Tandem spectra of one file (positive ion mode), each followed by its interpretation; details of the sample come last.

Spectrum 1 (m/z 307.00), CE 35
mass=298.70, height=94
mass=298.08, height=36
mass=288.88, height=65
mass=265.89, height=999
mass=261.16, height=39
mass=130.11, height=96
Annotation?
Reads as inorganic or metal-containing ion. Confidence 0.65. It comes off at 902 s.

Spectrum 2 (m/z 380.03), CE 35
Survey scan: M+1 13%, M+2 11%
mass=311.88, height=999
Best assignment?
Reads as inorganic or metal-containing ion. A better scan would help confirm this. Confidence 0.78. It comes off at 1006 s.

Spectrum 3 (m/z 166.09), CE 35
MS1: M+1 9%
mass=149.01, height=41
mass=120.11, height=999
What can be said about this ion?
Best ion formula, uncertain: C9H12NO2+. A better scan would help confirm this. It comes off at 893 s.

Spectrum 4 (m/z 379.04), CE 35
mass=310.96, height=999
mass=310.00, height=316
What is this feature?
Reads as inorganic or metal-containing ion. A better scan would help confirm this. Confidence 0.78. It comes off at 1003 s.

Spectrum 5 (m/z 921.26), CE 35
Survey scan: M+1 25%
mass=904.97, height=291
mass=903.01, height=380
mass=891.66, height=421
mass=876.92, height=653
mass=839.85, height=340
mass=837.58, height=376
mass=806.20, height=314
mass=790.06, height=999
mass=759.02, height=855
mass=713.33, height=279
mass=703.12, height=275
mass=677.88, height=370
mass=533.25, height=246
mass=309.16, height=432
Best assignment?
Best ion formula, uncertain: C42H47O23+. What was isolated is the M+2 isotope of that ion. It comes off at 1236 s.

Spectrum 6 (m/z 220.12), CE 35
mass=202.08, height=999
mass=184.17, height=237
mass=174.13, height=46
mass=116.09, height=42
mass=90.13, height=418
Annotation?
Composition C9H18NO5+; not identified further. A better scan would help confirm this. It comes off at 917 s.

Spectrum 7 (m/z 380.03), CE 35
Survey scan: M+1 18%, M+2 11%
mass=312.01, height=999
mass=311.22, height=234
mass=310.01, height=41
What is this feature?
Reads as inorganic or metal-containing ion. A better scan would help confirm this. Confidence 0.78. It comes off at 976 s.

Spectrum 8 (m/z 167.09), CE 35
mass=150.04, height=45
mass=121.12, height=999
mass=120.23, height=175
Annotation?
Best ion formula, uncertain: C9H12NO2+. What was isolated is the M+1 isotope of that ion. It comes off at 893 s.

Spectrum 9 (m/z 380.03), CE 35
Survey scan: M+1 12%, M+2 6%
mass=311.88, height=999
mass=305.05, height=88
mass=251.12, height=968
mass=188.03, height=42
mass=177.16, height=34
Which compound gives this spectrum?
Reads as inorganic or metal-containing ion. A better scan would help confirm this. Confidence 0.78. It comes off at 1178 s.

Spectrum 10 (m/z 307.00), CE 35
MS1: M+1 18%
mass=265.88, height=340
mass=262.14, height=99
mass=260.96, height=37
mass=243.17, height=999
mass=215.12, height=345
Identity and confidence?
Reads as inorganic or metal-containing ion. A better scan would help confirm this. Confidence 0.78. It comes off at 1010 s.

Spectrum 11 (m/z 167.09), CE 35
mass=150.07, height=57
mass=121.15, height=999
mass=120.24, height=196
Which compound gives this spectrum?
Best ion formula, uncertain: C9H12NO2+. What was isolated is the M+1 isotope of that ion. It comes off at 897 s.

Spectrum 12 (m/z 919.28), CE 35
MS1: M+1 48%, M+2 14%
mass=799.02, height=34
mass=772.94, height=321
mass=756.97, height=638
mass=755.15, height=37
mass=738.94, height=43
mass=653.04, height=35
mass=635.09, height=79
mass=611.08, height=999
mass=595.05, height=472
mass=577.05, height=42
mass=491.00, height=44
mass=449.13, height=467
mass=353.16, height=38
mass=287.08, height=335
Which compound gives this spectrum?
Best ion formula, uncertain: C39H51O25+. A better scan would help confirm this. It comes off at 947 s.

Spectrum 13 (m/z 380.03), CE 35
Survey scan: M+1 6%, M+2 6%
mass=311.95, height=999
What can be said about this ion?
Reads as inorganic or metal-containing ion. A better scan would help confirm this. Confidence 0.78. It comes off at 1009 s.

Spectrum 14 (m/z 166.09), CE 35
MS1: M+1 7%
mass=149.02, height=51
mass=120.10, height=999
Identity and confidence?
Composition C9H12NO2+; not identified further. A better scan would help confirm this. It comes off at 896 s.

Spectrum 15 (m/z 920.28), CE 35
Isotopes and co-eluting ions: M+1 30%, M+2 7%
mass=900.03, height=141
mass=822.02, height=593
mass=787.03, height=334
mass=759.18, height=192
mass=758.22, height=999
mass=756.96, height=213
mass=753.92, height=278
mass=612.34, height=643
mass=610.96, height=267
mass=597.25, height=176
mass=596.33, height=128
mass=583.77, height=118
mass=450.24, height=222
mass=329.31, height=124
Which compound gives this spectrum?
Best ion formula, uncertain: C39H51O25+. What was isolated is the M+1 isotope of that ion. It comes off at 953 s.

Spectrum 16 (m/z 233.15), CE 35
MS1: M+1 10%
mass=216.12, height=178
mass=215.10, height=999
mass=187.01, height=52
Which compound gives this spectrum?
Composition C10H21N2O4+; not identified further. A better scan would help confirm this. It comes off at 1074 s.

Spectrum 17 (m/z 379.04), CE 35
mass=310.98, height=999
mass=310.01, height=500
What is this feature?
Reads as inorganic or metal-containing ion. A better scan would help confirm this. Confidence 0.78. It comes off at 1025 s.

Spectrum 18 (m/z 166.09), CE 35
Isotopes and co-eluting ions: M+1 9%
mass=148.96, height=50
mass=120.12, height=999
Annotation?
Composition C9H12NO2+; not identified further. A better scan would help confirm this. It comes off at 895 s.

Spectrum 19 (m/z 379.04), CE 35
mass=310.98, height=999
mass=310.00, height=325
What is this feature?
Reads as inorganic or metal-containing ion. A better scan would help confirm this. Confidence 0.78. It comes off at 1008 s.

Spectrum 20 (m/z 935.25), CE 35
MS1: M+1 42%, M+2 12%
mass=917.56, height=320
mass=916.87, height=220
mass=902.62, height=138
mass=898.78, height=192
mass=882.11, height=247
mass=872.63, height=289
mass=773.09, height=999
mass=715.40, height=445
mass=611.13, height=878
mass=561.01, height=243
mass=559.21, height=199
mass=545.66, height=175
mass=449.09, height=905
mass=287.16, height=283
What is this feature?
Best ion formula, uncertain: C42H47O24+. It comes off at 1122 s.

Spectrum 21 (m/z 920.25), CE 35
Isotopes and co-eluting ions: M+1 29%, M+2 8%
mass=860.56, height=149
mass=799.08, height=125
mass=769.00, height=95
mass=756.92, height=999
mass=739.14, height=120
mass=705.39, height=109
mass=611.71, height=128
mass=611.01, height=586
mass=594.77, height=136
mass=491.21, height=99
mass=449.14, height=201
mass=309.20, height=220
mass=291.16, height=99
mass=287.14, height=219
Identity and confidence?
Best ion formula, uncertain: C42H47O23+. What was isolated is the M+1 isotope of that ion. It comes off at 1189 s.

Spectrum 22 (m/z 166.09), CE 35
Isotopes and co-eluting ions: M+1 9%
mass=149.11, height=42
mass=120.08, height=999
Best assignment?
Composition C9H12NO2+; not identified further. It comes off at 898 s.

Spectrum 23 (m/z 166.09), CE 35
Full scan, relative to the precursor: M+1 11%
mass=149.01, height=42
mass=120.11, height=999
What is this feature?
Best ion formula, uncertain: C9H12NO2+. A better scan would help confirm this. It comes off at 900 s.

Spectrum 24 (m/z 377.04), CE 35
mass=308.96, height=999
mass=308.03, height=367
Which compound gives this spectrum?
Reads as inorganic or metal-containing ion. A better scan would help confirm this. Confidence 0.78. It comes off at 907 s.

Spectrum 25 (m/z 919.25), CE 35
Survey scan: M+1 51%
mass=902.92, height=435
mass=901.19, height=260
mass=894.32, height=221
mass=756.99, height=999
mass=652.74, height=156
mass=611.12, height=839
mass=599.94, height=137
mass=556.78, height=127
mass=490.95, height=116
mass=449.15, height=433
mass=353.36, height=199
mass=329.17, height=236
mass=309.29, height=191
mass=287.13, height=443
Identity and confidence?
Best ion formula, uncertain: C42H47O23+. A better scan would help confirm this. It comes off at 1189 s.

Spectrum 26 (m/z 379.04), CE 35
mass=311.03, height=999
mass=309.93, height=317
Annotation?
Reads as inorganic or metal-containing ion. A better scan would help confirm this. Confidence 0.78. It comes off at 971 s.

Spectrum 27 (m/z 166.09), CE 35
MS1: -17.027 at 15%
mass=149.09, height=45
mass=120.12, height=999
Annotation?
Best ion formula, uncertain: C9H12NO2+. A better scan would help confirm this. It comes off at 901 s.

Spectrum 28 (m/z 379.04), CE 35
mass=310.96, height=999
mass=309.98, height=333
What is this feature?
Reads as inorganic or metal-containing ion. Confidence 0.65. It comes off at 1113 s.

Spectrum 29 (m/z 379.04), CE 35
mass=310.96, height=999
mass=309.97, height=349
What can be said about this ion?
Reads as inorganic or metal-containing ion. A better scan would help confirm this. Confidence 0.78. It comes off at 1226 s.

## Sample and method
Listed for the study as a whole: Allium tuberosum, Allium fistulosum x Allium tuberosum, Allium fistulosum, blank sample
Instrument: LTQ-FT (Thermo Fisher Scientific)
This injection: cultivar: Nakamidori; organism: Allium fistulosum x Allium tuberosum; tissue: leaf
Study: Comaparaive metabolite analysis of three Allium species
